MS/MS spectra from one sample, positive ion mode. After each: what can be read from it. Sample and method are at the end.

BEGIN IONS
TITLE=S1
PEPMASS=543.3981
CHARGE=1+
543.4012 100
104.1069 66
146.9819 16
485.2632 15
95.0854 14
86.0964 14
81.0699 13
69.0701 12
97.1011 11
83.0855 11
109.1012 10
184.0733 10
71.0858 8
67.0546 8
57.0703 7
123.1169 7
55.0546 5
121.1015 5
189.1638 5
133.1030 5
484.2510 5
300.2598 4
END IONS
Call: Tentative composition C29H55N2O7+. This spectrum alone may not be enough to confirm it. Elutes at 5.7 min.
Peak formulas, by exact mass: 543.4012 precursor; 189.1638 C14H21+; 184.0733 C9H12O4+•; 123.1169 C9H15+; 121.1015 C9H13+; 109.1012 C8H13+; 104.1069 C5H14NO+; 97.1011 C7H13+; 95.0854 C7H11+; 86.0964 C5H12N+; 83.0855 C6H11+; 81.0699 C6H9+; 71.0858 C5H11+; 69.0701 C5H9+; 67.0546 C5H7+; 57.0703 C4H9+; 55.0546 C4H7+

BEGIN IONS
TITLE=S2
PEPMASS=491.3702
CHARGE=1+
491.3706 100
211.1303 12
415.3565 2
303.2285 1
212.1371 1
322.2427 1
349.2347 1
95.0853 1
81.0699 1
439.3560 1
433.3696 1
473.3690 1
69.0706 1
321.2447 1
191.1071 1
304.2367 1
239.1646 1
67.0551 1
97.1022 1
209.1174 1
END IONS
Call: Tentative composition C30H51O5+. This scan alone may not settle the call. Elutes at 5.7 min.

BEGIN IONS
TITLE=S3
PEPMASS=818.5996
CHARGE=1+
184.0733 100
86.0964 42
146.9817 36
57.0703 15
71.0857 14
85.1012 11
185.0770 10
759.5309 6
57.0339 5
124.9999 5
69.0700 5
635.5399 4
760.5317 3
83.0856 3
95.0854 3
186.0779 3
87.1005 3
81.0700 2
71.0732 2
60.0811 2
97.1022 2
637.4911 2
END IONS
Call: Tentative composition C48H85NO7P+. This scan alone may not settle the call. Elutes at 5.7 min.
Peak formulas, by exact mass: 759.5309 C45H76O7P+; 184.0733 C5H15NO4P+; 124.9999 C2H6O4P+; 86.0964 C5H12N+; 85.1012 C6H13+; 71.0857 C5H11+; 69.0700 C5H9+; 57.0703 C4H9+; 57.0339 C3H5O+

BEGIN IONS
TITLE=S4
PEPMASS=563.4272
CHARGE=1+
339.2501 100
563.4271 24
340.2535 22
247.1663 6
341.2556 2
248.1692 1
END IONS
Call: Tentative composition C32H60NaO6+. Elutes at 5.7 min.
Peak formulas, by exact mass: 563.4271 precursor; 339.2501 C18H36NaO4+; 247.1663 C14H24NaO2+

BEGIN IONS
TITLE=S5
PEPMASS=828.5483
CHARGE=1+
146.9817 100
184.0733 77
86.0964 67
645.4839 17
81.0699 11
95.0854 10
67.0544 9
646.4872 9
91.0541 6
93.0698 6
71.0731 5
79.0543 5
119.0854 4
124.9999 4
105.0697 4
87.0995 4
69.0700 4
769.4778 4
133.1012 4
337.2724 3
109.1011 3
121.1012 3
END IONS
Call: C46H80NNaO8P+; most likely C46H80NO8P as [M+Na]+. No structure assigned. Elutes at 5.7 min.
Peak formulas, by exact mass: 146.9817 C2H5NaO4P+; 119.0854 C9H11+; 95.0854 C7H11+; 93.0698 C7H9+; 91.0541 C7H7+; 86.0964 C5H12N+; 81.0699 C6H9+; 79.0543 C6H7+; 67.0544 C5H7+

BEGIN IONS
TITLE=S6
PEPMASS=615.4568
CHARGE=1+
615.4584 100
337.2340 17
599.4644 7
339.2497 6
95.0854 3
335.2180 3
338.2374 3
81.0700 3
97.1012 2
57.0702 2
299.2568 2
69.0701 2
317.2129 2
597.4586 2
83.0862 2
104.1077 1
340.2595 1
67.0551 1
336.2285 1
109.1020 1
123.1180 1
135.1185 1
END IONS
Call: Low-mass fragments fit 109.1020 C8H13+, 104.1077 C5H14NO+, 97.1012 C7H13+, 95.0854 C7H11+, 83.0862 C6H11+, 81.0700 C6H9+, 69.0701 C5H9+, 67.0551 C5H7+, 57.0702 C4H9+. Tentative formulas, best first: C33H63N2O8+ (87% of fragment height). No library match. Elutes at 5.7 min.

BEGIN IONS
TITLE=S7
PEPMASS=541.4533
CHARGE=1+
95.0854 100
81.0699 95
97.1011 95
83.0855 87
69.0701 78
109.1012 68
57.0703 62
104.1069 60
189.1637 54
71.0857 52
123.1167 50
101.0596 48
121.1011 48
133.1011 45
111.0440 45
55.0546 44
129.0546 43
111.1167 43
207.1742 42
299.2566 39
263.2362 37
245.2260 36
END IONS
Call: Low-mass fragments fit 133.1011 C10H13+, 123.1167 C9H15+, 121.1011 C9H13+, 111.1167 C8H15+, 109.1012 C8H13+, 104.1069 C5H14NO+, 97.1011 C7H13+, 95.0854 C7H11+, 83.0855 C6H11+, 81.0699 C6H9+, 71.0857 C5H11+, 69.0701 C5H9+, 57.0703 C4H9+, 55.0546 C4H7+. No formula scored well. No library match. Elutes at 5.7 min.

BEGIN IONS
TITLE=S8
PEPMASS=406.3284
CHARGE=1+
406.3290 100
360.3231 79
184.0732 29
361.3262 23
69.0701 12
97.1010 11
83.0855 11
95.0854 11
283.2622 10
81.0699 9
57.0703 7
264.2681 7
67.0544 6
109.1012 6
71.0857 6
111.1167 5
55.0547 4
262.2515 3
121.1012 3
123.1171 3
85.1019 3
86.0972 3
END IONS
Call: Precursor loses CH2O2 to 360.3231. Low-mass fragments fit 111.1167 C8H15+, 109.1012 C8H13+, 97.1010 C7H13+, 95.0854 C7H11+, 83.0855 C6H11+, 81.0699 C6H9+, 71.0857 C5H11+, 69.0701 C5H9+, 67.0544 C5H7+, 57.0703 C4H9+, 55.0547 C4H7+. No formula scored well. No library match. Elutes at 5.7 min.

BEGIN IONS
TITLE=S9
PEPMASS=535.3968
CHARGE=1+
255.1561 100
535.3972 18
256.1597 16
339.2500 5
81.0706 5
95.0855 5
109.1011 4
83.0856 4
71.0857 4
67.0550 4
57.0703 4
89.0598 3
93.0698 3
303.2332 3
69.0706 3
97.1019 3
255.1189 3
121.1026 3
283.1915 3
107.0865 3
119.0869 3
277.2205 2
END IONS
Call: Low-mass fragments fit 95.0855 C7H11+, 81.0706 C6H9+. No formula scored well. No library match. Elutes at 5.7 min.

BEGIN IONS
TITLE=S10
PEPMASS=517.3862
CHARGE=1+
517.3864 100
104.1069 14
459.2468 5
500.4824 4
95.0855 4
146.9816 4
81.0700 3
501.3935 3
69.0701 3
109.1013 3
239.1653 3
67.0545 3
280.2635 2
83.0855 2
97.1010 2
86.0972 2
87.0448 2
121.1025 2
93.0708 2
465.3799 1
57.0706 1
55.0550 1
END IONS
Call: Low-mass fragments fit 109.1013 C8H13+, 104.1069 C5H14NO+, 97.1010 C7H13+, 95.0855 C7H11+, 93.0708 C7H9+, 87.0448 C4H7O2+, 86.0972 C5H12N+, 83.0855 C6H11+, 81.0700 C6H9+, 69.0701 C5H9+, 67.0545 C5H7+, 57.0706 C4H9+, 55.0550 C4H7+. No formula scored well. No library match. Elutes at 5.7 min.

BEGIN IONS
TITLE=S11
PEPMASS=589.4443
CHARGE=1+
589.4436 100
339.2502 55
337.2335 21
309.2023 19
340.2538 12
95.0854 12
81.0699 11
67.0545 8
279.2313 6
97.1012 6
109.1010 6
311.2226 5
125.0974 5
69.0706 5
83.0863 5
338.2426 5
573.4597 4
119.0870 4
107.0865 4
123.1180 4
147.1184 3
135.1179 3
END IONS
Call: Low-mass fragments fit 109.1010 C8H13+, 107.0865 C8H11+, 97.1012 C7H13+, 95.0854 C7H11+, 83.0863 C6H11+, 81.0699 C6H9+, 69.0706 C5H9+, 67.0545 C5H7+. No formula scored well. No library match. Elutes at 5.7 min.

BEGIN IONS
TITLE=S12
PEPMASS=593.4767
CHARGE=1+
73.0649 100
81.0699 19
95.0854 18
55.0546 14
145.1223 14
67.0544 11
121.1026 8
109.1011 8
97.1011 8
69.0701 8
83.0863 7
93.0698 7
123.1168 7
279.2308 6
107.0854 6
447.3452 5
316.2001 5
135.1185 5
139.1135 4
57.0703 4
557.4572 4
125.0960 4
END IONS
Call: Tentative composition C36H65O6+. This scan alone may not settle the call. Elutes at 5.7 min.
Peak formulas, by exact mass: 447.3452 C28H47O4+; 279.2308 C18H31O2+; 145.1223 C8H17O2+; 123.1168 C9H15+; 109.1011 C8H13+; 107.0854 C8H11+; 97.1011 C7H13+; 95.0854 C7H11+; 93.0698 C7H9+; 83.0863 C6H11+; 81.0699 C6H9+; 73.0649 C4H9O+; 69.0701 C5H9+; 67.0544 C5H7+; 55.0546 C4H7+

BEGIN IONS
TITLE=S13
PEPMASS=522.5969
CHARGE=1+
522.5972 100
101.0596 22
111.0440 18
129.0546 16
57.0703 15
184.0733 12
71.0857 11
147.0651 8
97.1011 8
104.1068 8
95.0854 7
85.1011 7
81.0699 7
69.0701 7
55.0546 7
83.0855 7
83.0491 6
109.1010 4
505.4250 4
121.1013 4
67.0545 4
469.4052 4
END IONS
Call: Low-mass fragments fit 121.1013 C9H13+, 109.1010 C8H13+, 104.1068 C5H14NO+, 97.1011 C7H13+, 95.0854 C7H11+, 85.1011 C6H13+, 83.0855 C6H11+, 81.0699 C6H9+, 71.0857 C5H11+, 69.0701 C5H9+, 67.0545 C5H7+, 57.0703 C4H9+, 55.0546 C4H7+. No formula scored well. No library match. Elutes at 5.7 min.

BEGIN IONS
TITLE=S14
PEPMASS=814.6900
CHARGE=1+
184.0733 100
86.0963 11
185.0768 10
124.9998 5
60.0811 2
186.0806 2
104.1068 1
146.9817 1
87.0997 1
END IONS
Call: [M+H]+ of SM 42:2;O2, C47H93N2O6P. What was isolated is the M+1 isotope of that ion. Elutes at 5.7 min.

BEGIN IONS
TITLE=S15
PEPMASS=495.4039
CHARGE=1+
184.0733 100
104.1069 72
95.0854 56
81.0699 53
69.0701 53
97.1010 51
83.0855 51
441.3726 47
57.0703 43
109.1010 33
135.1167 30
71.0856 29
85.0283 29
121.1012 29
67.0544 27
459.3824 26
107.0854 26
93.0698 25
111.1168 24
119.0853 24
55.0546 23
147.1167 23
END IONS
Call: Precursor loses 2 H2O to 459.3824, 3 H2O to 441.3726. Low-mass fragments fit 147.1167 C11H15+, 135.1167 C10H15+, 121.1012 C9H13+, 119.0853 C9H11+, 111.1168 C8H15+, 109.1010 C8H13+, 107.0854 C8H11+, 104.1069 C5H14NO+, 97.1010 C7H13+, 95.0854 C7H11+, 93.0698 C7H9+, 85.0283 C4H5O2+, 83.0855 C6H11+, 81.0699 C6H9+, 71.0856 C5H11+, 69.0701 C5H9+, 67.0544 C5H7+, 57.0703 C4H9+, 55.0546 C4H7+. No formula scored well. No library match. Elutes at 5.7 min.

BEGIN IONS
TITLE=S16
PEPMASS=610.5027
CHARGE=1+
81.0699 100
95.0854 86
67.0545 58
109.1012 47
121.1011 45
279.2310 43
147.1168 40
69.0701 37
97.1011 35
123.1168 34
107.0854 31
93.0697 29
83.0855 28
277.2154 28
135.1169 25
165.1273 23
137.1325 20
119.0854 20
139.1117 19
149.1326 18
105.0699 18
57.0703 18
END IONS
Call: A weak lead: FA 36:4;O4, C36H64O6, [M+NH4]+. Elutes at 5.7 min.
Peak formulas, by exact mass: 279.2310 C18H31O2+; 277.2154 C18H29O2+; 165.1273 C11H17O+; 149.1326 C11H17+; 147.1168 C11H15+; 139.1117 C9H15O+; 137.1325 C10H17+; 135.1169 C10H15+; 123.1168 C9H15+; 121.1011 C9H13+; 119.0854 C9H11+; 109.1012 C8H13+; 107.0854 C8H11+; 105.0699 C8H9+; 97.1011 C7H13+; 95.0854 C7H11+; 93.0697 C7H9+; 83.0855 C6H11+; 81.0699 C6H9+; 69.0701 C5H9+; 67.0545 C5H7+; 57.0703 C4H9+

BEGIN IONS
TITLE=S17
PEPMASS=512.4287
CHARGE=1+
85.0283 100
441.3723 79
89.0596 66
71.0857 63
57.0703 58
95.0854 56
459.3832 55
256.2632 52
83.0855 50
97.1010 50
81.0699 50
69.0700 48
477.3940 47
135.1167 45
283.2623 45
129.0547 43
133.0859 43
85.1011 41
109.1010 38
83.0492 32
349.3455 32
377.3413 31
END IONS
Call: Low-mass fragments fit 135.1167 C10H15+, 109.1010 C8H13+, 97.1010 C7H13+, 95.0854 C7H11+, 89.0596 C4H9O2+, 85.1011 C6H13+, 85.0283 C4H5O2+, 83.0855 C6H11+, 81.0699 C6H9+, 71.0857 C5H11+, 69.0700 C5H9+, 57.0703 C4H9+. No formula scored well. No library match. Elutes at 5.7 min.

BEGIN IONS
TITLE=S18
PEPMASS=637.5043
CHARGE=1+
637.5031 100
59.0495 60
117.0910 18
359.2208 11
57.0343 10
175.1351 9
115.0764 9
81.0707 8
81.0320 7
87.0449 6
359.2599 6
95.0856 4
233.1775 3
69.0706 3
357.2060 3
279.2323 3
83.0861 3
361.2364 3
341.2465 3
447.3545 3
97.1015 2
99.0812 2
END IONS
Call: Low-mass fragments fit 95.0856 C7H11+, 87.0449 C4H7O2+, 81.0707 C6H9+, 69.0706 C5H9+, 59.0495 C3H7O+, 57.0343 C3H5O+. No formula scored well. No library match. Elutes at 5.8 min.

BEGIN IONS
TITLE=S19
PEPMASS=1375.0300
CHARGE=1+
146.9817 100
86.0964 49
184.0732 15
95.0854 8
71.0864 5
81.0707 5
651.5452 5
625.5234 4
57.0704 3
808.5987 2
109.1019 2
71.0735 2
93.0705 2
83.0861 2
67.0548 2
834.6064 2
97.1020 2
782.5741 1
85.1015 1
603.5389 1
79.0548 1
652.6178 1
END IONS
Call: Low-mass fragments fit 95.0854 C7H11+, 86.0964 C5H12N+. No formula scored well. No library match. Elutes at 5.8 min.

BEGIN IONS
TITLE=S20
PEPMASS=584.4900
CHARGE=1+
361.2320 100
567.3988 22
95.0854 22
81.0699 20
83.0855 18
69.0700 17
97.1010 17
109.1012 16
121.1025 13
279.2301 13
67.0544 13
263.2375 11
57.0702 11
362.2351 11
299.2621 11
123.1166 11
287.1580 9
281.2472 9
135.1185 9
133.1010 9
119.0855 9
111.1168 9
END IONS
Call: Low-mass fragments fit 133.1010 C10H13+, 123.1166 C9H15+, 119.0855 C9H11+, 111.1168 C8H15+, 109.1012 C8H13+, 97.1010 C7H13+, 95.0854 C7H11+, 83.0855 C6H11+, 81.0699 C6H9+, 69.0700 C5H9+, 67.0544 C5H7+, 57.0702 C4H9+. No formula scored well. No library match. Elutes at 5.8 min.

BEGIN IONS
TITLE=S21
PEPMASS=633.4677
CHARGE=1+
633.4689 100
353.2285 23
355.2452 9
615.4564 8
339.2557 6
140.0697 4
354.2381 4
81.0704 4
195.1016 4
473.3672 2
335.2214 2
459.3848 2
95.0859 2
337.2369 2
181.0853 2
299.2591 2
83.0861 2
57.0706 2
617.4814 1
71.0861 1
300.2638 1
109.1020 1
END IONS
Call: Precursor loses H2O to 615.4564. Low-mass fragments fit 109.1020 C8H13+, 95.0859 C7H11+, 83.0861 C6H11+, 81.0704 C6H9+, 71.0861 C5H11+, 57.0706 C4H9+. No formula scored well. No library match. Elutes at 5.8 min.

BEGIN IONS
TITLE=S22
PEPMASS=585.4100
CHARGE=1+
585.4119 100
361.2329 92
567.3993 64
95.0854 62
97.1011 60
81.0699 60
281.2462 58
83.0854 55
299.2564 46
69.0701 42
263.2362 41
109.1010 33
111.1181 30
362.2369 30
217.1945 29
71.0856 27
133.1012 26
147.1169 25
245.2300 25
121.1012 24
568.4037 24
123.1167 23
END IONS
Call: Precursor loses H2O to 567.3993. Tentative formulas, best first: C31H57N2O8+ (84% of fragment height); C35H57N2O3S+ (96% of fragment height); C33H62O4PS+ (91% of fragment height). Top candidate: [M+H]+ of C31H56N2O8. Assuming C31H57N2O8+: peaks explained: 567.3993 C31H55N2O7+, 361.2329 C17H33N2O6+, 299.2564 C18H35O3+, 281.2462 C18H33O2+, 263.2362 C18H31O+, 217.1945 C16H25+, 147.1169 C11H15+, 133.1012 C10H13+, 123.1167 C9H15+, 121.1012 C9H13+, 109.1010 C8H13+, 97.1011 C7H13+, 95.0854 C7H11+, 83.0854 C6H11+, 81.0699 C6H9+, 71.0856 C5H11+, 69.0701 C5H9+. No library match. Elutes at 5.8 min.

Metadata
Organism: Homo sapiens
MS platform: Q Exactive
Preparation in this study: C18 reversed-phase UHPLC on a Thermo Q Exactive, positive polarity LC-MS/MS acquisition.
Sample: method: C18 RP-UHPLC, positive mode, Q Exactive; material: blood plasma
Project: ONR HumanStudy
